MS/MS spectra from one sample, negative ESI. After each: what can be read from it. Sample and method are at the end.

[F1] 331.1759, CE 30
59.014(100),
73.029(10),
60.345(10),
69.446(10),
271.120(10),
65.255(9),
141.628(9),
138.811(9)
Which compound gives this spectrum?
Ion formula C16H27O7-; adduct and structure open. A better scan would help confirm this. The spectrum may be mixed. It comes off at 822 s.

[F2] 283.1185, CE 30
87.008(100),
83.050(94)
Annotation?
Ion formula probably C14H19O6-. A better scan would help confirm this. The spectrum may be mixed. It comes off at 822 s.

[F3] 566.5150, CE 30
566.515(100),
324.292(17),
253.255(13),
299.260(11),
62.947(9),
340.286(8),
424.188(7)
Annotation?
Fragment formulas: 299.260 C18H35O3-, 253.255 C17H33O-. Ion formula C35H68NO4-; adduct and structure open. It comes off at 822 s.

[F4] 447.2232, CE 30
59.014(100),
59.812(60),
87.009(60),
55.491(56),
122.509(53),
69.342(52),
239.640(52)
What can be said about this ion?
Peaks explained: 87.009 C3H3O3-, 59.014 C2H3O2-. Ion formula probably C21H35O10-. Much of the strong signal is not assigned to this ion. The spectrum may be mixed. It comes off at 821 s.

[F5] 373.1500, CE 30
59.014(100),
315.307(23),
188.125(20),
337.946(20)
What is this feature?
Ion formula probably C17H25O9-. The spectrum may be mixed. It comes off at 821 s.

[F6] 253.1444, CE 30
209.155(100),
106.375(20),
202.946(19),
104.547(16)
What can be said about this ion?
Neutral losses: CO2 to 209.155. Likely formula C14H22O4 ([M-H]-, ion C14H21O4-). A better scan would help confirm this. The spectrum may be mixed. It comes off at 821 s.
Candidates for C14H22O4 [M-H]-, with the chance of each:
- C=C1C(=O)OC(CCCCCCCC)C1C(=O)O (0.23)
- 4-methyl-2-octyl-5-oxo-2H-furan-3-carboxylic acid, CCCCCCCCC1OC(=O)C(C)=C1C(=O)O (0.04)
- none of these (0.73)

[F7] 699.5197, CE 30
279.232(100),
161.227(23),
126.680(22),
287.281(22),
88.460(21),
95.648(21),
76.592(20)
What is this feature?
Ion formula probably C43H71O7-. A better scan would help confirm this. Much of the strong signal is not assigned to this ion. It comes off at 822 s.

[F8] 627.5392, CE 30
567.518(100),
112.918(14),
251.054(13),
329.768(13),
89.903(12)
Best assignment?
Likely inorganic or metal-containing ion. It comes off at 822 s.

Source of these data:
Mass spectrometer: Thermo Orbitrap ID-X Tribrid
Run type: pooled QC
Method: negative mode lipidomics, C18
Sample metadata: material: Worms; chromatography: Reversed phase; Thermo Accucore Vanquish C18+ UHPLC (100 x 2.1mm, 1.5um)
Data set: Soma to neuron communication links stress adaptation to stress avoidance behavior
